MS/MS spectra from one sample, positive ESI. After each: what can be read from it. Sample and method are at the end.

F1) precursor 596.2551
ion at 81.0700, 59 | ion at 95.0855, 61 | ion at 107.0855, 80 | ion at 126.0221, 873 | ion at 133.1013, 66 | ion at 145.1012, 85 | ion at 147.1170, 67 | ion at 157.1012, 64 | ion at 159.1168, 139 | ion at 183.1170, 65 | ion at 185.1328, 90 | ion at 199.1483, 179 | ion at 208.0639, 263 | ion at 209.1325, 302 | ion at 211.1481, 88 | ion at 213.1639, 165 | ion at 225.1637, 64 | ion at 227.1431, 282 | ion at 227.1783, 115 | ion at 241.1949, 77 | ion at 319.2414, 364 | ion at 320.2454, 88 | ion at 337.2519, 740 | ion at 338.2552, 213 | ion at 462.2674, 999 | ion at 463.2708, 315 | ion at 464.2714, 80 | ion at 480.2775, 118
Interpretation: Tentatively 3-Sulfocholyltaurine, CC(CCC(=O)NCCS(=O)(=O)O)C1CCC2C3C(O)CC4CC(OS(=O)(=O)O)CCC4(C)C3CC(O)C12C or a related isomer (C26H45NO10S2, [M+H]+). Class: Steroids and steroid derivatives. It comes off at 217 s.
Chance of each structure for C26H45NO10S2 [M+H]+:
  3-Sulfocholyltaurine, CC(CCC(=O)NCCS(=O)(=O)O)C1CCC2C3C(O)CC4CC(OS(=O)(=O)O)CCC4(C)C3CC(O)C12C 40%
  CC(CCC(=O)NCCS(=O)(=O)O)C1CCC2C3C(OS(=O)(=O)O)CC4CC(O)CCC4(C)C3CC(O)C12C 13%
  CC(CCC(=O)NCCS(=O)(=O)O)C1CCC2C3C(OS(=O)(=O)O)C(O)C4CC(O)CCC4(C)C3CCC12C 6%
  not listed 41%
Fragment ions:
  81.0700 = C6H9+
  95.0855 = C7H11+
  107.0855 = C8H11+
  126.0221 = C2H8NO3S+
  133.1013 = C10H13+
  145.1012 = C11H13+
  147.1170 = C11H15+
  157.1012 = C12H13+
  159.1168 = C12H15+
  183.1170 = C14H15+
  185.1328 = C14H17+
  199.1483 = C15H19+
  208.0639 = C7H14NO4S+
  209.1325 = C16H17+
  211.1481 = C16H19+
  213.1639 = C16H21+
  225.1637 = C17H21+
  227.1431 = C16H19O+
  227.1783 = C17H23+
  241.1949 = C18H25+
  319.2414 = C24H31+
  337.2519 = C24H33O+
  480.2775 = C22H42NO10+

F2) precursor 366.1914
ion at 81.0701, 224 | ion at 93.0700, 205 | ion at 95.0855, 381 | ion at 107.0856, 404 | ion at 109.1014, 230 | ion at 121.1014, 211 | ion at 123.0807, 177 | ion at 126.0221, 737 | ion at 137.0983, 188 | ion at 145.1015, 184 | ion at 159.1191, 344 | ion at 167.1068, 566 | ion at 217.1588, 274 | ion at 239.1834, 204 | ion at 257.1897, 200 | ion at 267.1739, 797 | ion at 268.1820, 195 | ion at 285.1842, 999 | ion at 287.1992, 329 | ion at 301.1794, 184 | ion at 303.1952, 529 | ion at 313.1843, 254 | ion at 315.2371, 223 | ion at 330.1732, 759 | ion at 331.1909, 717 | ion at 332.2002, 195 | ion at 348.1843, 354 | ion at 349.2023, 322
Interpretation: Probably not a sample metabolite as such: calcium adduct ion, CaC18H32NO4+. It comes off at 218 s.

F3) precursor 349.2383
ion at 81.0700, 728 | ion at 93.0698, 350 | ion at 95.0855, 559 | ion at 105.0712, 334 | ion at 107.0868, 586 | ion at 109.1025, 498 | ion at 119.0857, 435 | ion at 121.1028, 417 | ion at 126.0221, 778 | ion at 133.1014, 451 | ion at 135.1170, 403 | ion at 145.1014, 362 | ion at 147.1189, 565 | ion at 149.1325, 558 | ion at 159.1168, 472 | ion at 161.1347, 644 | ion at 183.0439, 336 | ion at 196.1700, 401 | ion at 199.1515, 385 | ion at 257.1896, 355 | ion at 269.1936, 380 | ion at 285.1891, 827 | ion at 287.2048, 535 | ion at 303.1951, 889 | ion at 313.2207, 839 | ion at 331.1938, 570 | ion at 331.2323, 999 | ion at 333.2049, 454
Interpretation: The ion is C21H33O4+. It comes off at 218 s.

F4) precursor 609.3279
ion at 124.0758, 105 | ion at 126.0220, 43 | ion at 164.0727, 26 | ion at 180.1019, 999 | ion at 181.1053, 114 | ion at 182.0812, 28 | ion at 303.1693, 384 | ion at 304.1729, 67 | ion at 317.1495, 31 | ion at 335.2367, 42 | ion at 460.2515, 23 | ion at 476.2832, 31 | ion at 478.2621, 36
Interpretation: C33H45N4O7+; most likely C33H44N4O7 as [M+H]+. No structure assigned. Class: Tetrapyrroles and derivatives. It comes off at 219 s.
Chance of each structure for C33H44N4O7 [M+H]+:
  CCC1=C(C)C(Cc2[nH]c(Cc3[nH]c(CC4NC(=O)C(C)=C4CCO)c(C)c3CCC(=O)O)c(CCC(=O)O)c2C)NC1=O 30%
  CC=C1C(=O)NC(Cc2[nH]c(Cc3[nH]c(=CC4NC(=O)C(C)C4CC)c(=CO)c3CCC(=O)O)c(CCC(=O)O)c2C)C1C 4%
  CCC1C(=O)NC(Cc2[nH]c(Cc3[nH]c(C=C4NC(=O)C(C)C4CC)c(C)c3CCC(=O)O)c(CCC(=O)O)c2C)C1=CO 4%
  not listed 62%
Fragment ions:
  124.0758 = C7H10NO+
  180.1019 = C10H14NO2+
  303.1693 = C17H23N2O3+
  335.2367 = C24H31O+

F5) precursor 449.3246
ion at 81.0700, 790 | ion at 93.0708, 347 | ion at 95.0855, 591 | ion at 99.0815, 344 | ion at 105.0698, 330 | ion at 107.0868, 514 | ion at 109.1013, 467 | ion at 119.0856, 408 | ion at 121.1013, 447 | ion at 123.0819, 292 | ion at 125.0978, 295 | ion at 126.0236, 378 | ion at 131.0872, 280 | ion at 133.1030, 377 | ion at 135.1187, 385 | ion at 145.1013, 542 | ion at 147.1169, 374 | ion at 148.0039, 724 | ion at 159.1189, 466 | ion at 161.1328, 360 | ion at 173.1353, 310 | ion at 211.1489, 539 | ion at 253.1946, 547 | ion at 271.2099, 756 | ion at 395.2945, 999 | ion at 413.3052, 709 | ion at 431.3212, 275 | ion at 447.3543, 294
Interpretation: Precursor loses 2 H2O to 413.3052, 3 H2O to 395.2945. Small ions: 161.1328 C12H17+, 147.1169 C11H15+, 145.1013 C11H13+, 121.1013 C9H13+, 119.0856 C9H11+, 109.1013 C8H13+, 107.0868 C8H11+, 105.0698 C8H9+, 99.0815 C6H11O+, 95.0855 C7H11+, 93.0708 C7H9+, 81.0700 C6H9+. It comes off at 220 s.

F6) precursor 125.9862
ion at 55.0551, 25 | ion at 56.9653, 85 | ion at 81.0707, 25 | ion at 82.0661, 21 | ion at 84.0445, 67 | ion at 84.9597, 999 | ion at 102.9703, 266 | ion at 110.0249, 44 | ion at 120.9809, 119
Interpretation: Probably not a sample metabolite as such: calcium adduct ion, CaC3H4NO2+. It comes off at 220 s.

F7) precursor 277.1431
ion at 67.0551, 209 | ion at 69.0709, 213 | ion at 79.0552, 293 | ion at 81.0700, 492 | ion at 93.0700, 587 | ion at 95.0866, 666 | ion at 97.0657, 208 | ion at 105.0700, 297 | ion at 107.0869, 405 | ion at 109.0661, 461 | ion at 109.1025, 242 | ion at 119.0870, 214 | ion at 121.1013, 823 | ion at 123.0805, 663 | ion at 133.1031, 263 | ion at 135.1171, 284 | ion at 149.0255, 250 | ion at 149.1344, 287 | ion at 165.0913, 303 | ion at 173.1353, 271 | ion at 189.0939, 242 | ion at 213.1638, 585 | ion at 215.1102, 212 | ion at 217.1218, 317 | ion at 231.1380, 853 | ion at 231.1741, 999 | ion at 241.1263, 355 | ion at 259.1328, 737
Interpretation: The ion is C16H21O4+. It comes off at 220 s.
Fragment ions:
  67.0551 = C5H7+
  69.0709 = C5H9+
  79.0552 = C6H7+
  81.0700 = C6H9+
  93.0700 = C7H9+
  95.0866 = C7H11+
  97.0657 = C6H9O+
  105.0700 = C8H9+
  109.0661 = C7H9O+
  121.1013 = C9H13+
  123.0805 = C8H11O+
  135.1171 = C10H15+
  165.0913 = C10H13O2+
  217.1218 = C14H17O2+ (C2H4O2 lost)
  231.1380 = C15H19O2+ (CH2O2 lost)
  259.1328 = C16H19O3+ (H2O lost)

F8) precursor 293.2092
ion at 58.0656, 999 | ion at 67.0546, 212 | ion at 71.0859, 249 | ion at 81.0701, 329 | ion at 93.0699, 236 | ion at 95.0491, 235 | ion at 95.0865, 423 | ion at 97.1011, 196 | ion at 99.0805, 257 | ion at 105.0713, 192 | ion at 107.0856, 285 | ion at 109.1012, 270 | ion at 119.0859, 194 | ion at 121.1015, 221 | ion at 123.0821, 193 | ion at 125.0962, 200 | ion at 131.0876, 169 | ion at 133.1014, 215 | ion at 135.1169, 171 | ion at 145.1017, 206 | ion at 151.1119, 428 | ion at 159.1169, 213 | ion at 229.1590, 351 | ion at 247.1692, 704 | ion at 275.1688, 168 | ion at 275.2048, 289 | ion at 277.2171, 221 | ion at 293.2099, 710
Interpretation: The ion is C18H29O3+. Class: Fatty Acyls. This scan alone may not settle the call. It comes off at 221 s.
Chance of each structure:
  10-OPDA, CCC=CCC1C=CC(=O)C1CCCCCCCC(=O)O as [M+H]+ 8%
  8-(3-hydroxy-5-oxo-2-pent-2-enylcyclopentyl)octanoic acid, CCC=CCC1C(O)CC(=O)C1CCCCCCCC(=O)O as [M+H-H2O]+ 4%
  not listed 88%
Fragment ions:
  67.0546 = C5H7+
  71.0859 = C5H11+
  81.0701 = C6H9+
  93.0699 = C7H9+
  95.0491 = C6H7O+
  95.0865 = C7H11+
  97.1011 = C7H13+
  99.0805 = C6H11O+
  107.0856 = C8H11+
  109.1012 = C8H13+
  119.0859 = C9H11+
  121.1015 = C9H13+
  125.0962 = C8H13O+
  133.1014 = C10H13+
  135.1169 = C10H15+
  145.1017 = C11H13+
  151.1119 = C10H15O+
  159.1169 = C12H15+
  229.1590 = C16H21O+ (C2H8O2 lost)
  247.1692 = C16H23O2+ (C2H6O lost)
  293.2099 = precursor

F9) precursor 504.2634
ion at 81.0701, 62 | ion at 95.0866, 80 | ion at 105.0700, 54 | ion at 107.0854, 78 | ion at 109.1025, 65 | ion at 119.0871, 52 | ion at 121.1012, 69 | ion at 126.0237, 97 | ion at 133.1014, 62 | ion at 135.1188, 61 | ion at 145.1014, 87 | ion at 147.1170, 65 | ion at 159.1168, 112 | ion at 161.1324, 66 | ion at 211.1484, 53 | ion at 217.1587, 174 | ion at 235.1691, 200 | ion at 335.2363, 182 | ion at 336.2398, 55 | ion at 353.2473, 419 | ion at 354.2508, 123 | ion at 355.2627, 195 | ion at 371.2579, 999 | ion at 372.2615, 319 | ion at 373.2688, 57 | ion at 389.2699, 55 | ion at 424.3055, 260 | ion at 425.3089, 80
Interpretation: Best ion formula, uncertain: C24H42NO8S+. It comes off at 222 s.

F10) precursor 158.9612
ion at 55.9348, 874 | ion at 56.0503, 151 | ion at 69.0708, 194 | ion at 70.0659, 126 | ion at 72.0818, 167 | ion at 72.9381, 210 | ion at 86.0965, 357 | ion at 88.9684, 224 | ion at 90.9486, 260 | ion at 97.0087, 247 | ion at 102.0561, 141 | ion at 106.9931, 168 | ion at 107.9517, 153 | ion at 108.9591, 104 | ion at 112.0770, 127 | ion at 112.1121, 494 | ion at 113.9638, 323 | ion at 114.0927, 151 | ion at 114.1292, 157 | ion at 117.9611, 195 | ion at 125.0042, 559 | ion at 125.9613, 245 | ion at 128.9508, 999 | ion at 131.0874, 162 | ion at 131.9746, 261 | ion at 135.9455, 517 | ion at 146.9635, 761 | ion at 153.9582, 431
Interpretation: Reads as inorganic or metal-containing ion. It comes off at 222 s.

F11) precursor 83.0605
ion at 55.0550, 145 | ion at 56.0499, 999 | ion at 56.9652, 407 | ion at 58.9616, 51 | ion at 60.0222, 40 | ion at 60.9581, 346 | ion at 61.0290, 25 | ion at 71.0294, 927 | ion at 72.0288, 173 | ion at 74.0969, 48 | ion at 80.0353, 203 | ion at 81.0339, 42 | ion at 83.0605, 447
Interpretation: The ion is C4H7N2+. This scan alone may not settle the call. Much of the strong signal is not assigned to this ion. It comes off at 222 s.

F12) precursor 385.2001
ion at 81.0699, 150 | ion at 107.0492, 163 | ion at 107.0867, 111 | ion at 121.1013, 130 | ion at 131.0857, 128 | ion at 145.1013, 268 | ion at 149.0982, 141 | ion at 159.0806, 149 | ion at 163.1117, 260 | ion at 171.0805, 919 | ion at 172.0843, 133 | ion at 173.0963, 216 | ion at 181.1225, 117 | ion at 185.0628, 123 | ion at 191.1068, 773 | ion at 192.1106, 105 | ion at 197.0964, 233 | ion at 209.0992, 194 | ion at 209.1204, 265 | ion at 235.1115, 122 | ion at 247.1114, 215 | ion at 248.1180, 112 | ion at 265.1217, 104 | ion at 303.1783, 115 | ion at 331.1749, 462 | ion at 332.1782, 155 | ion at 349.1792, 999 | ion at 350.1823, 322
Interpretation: Best ion formula, uncertain: C23H29O5+. It comes off at 223 s.
Fragment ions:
  81.0699 = C6H9+
  107.0492 = C7H7O+
  107.0867 = C8H11+
  121.1013 = C9H13+
  131.0857 = C10H11+
  145.1013 = C11H13+
  159.0806 = C11H11O+
  163.1117 = C11H15O+
  171.0805 = C12H11O+
  173.0963 = C12H13O+
  181.1225 = C11H17O2+
  191.1068 = C12H15O2+
  197.0964 = C14H13O+
  235.1115 = C17H15O+
  248.1180 = C18H16O+•
  265.1217 = C18H17O2+
  349.1792 = C23H25O3+ (2 H2O lost)

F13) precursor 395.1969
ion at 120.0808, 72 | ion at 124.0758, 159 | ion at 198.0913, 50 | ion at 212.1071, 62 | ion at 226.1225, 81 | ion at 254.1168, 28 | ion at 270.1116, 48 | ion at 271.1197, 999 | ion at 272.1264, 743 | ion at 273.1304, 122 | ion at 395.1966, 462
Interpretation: Best ion formula, uncertain: C23H27N2O4+. It comes off at 223 s.
Fragment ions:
  120.0808 = C8H10N+
  124.0758 = C7H10NO+
  198.0913 = C13H12NO+
  212.1071 = C14H14NO+
  226.1225 = C15H16NO+
  270.1116 = C16H16NO3+
  271.1197 = C16H17NO3+•
  272.1264 = C16H18NO3+
  395.1966 = precursor

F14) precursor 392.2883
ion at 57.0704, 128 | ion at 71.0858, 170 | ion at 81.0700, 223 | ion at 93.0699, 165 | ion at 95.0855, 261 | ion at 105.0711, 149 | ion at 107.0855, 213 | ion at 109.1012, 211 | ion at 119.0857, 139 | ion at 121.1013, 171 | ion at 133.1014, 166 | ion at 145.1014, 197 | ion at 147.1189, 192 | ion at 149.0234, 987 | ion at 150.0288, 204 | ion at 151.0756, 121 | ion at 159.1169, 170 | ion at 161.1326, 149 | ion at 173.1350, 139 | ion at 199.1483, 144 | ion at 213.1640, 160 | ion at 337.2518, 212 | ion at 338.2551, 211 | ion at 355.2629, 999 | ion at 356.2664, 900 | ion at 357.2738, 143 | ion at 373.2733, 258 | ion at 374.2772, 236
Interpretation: The ion is C24H39O4+. Class: Steroids and steroid derivatives. What was isolated is the M+1 isotope of that ion. It comes off at 224 s.

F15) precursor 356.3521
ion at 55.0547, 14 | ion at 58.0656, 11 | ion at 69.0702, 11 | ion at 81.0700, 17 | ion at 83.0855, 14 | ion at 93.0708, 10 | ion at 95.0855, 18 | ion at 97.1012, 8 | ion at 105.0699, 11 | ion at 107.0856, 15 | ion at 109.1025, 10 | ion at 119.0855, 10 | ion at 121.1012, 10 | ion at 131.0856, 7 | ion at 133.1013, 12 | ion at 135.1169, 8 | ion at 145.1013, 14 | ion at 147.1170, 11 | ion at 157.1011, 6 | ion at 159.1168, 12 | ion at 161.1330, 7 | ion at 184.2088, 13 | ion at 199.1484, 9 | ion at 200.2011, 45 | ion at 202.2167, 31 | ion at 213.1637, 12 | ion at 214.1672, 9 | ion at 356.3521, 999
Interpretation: Best ion formula, uncertain: C22H46NO2+. It comes off at 224 s.
Fragment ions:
  55.0547 = C4H7+
  58.0656 = C3H8N+
  69.0702 = C5H9+
  81.0700 = C6H9+
  83.0855 = C6H11+
  93.0708 = C7H9+
  95.0855 = C7H11+
  97.1012 = C7H13+
  105.0699 = C8H9+
  107.0856 = C8H11+
  109.1025 = C8H13+
  119.0855 = C9H11+
  121.1012 = C9H13+
  133.1013 = C10H13+
  135.1169 = C10H15+
  147.1170 = C11H15+
  161.1330 = C12H17+
  200.2011 = C12H26NO+
  202.2167 = C12H28NO+
  356.3521 = precursor

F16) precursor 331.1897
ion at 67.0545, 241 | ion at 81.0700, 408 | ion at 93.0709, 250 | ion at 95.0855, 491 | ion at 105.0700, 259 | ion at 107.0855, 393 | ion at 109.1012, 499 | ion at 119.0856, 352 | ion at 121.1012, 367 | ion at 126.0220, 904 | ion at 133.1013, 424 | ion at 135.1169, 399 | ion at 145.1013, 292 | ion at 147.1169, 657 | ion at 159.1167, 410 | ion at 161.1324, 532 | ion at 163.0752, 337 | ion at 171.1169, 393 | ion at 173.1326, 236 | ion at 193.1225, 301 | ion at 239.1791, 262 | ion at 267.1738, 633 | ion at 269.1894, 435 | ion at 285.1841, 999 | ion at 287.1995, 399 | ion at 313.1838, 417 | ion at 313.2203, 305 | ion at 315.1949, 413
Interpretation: Precursor loses CO2 to 287.1995, CH2O2 to 285.1841, CH2O2 + H2O to 267.1738. Small ions: 173.1326 C13H17+, 171.1169 C13H15+, 161.1324 C12H17+, 159.1167 C12H15+, 147.1169 C11H15+, 145.1013 C11H13+, 135.1169 C10H15+, 133.1013 C10H13+, 121.1012 C9H13+, 119.0856 C9H11+, 109.1012 C8H13+, 107.0855 C8H11+, 105.0700 C8H9+, 95.0855 C7H11+, 93.0709 C7H9+, 81.0700 C6H9+, 67.0545 C5H7+. It comes off at 224 s.

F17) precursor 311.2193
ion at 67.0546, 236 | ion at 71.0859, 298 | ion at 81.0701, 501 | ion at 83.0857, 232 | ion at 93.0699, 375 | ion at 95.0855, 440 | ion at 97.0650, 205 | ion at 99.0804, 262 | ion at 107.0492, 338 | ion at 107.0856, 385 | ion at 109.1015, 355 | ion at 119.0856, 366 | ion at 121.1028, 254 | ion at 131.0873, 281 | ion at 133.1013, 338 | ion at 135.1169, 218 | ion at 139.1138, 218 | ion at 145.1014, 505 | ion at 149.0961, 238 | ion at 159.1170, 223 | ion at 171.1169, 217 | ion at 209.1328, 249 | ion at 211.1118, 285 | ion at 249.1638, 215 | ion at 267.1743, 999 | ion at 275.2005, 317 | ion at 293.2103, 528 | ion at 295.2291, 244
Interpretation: Best ion formula, uncertain: C18H31O4+. This scan alone may not settle the call. It comes off at 225 s.
Fragment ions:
  67.0546 = C5H7+
  71.0859 = C5H11+
  81.0701 = C6H9+
  83.0857 = C6H11+
  93.0699 = C7H9+
  95.0855 = C7H11+
  97.0650 = C6H9O+
  99.0804 = C6H11O+
  107.0492 = C7H7O+
  107.0856 = C8H11+
  109.1015 = C8H13+
  119.0856 = C9H11+
  133.1013 = C10H13+
  135.1169 = C10H15+
  145.1014 = C11H13+
  149.0961 = C10H13O+
  159.1170 = C12H15+
  171.1169 = C13H15+
  209.1328 = C16H17+
  275.2005 = C18H27O2+ (2 H2O lost)
  293.2103 = C18H29O3+ (H2O lost)

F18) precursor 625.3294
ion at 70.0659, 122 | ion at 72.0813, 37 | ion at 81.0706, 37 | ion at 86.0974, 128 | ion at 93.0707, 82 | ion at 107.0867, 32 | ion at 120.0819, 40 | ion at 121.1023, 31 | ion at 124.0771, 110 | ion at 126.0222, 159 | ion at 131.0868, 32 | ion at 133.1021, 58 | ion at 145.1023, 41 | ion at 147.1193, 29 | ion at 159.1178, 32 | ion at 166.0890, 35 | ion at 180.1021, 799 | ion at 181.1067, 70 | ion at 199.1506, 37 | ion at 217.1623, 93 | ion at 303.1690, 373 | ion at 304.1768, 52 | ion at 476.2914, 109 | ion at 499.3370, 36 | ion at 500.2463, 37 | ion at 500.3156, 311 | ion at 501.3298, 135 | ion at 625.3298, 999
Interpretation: Small ions: 145.1023 C11H13+, 133.1021 C10H13+, 93.0707 C7H9+, 86.0974 C5H12N+, 70.0659 C4H8N+. Often a marker: 86.0974 (leucine or isoleucine immonium), 70.0659 (proline immonium); isomers are possible. It comes off at 226 s.

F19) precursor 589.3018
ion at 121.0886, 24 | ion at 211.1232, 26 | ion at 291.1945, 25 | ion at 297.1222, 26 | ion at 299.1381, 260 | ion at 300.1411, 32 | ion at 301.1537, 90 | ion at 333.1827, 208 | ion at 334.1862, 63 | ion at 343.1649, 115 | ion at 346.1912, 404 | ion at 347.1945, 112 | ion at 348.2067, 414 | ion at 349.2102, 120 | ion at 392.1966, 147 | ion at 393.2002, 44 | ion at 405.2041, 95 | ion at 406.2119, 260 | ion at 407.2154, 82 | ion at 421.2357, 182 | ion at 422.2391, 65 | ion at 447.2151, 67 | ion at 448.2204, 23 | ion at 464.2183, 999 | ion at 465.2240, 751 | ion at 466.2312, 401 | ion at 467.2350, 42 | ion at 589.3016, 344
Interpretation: C33H41N4O6+; most likely C33H40N4O6 as [M+H]+. No structure assigned. It comes off at 226 s.
Chance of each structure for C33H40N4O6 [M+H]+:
  CC=C1C(=CC2=NC(=Cc3[nH]c(CC4NC(=O)C(CC)=C4C)c(C)c3CCC(=O)O)C(CCC(=O)O)=C2C)NC(=O)C1C (in silico) 10%
  not listed 90%
Fragment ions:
  299.1381 = C17H19N2O3+
  301.1537 = C17H21N2O3+
  343.1649 = C19H23N2O4+
  346.1912 = C22H24N3O+
  348.2067 = C22H26N3O+
  392.1966 = C23H26N3O3+
  406.2119 = C24H28N3O3+
  447.2151 = C28H31O5+
  464.2183 = C26H30N3O5+
  465.2240 = C28H33O6+
  466.2312 = C26H32N3O5+
  589.3016 = precursor

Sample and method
Source: Mus musculus
Acquired on: Q-Exactive
Preparation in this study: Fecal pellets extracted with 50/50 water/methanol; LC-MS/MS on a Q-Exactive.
Genotype: LDLR knockout
Time: collection 6
Extract: 50/50 water/methanol
Material: feces
Setting: In chamber
Medium: high-fat diet
Dose: 4 weeks
Cage: 9
Latitude and longitude as deposited: 32.84 N, 117.26 W
Treatment: intermittent hypoxia (IHH)
Study: Mouse Fecal Metabolites
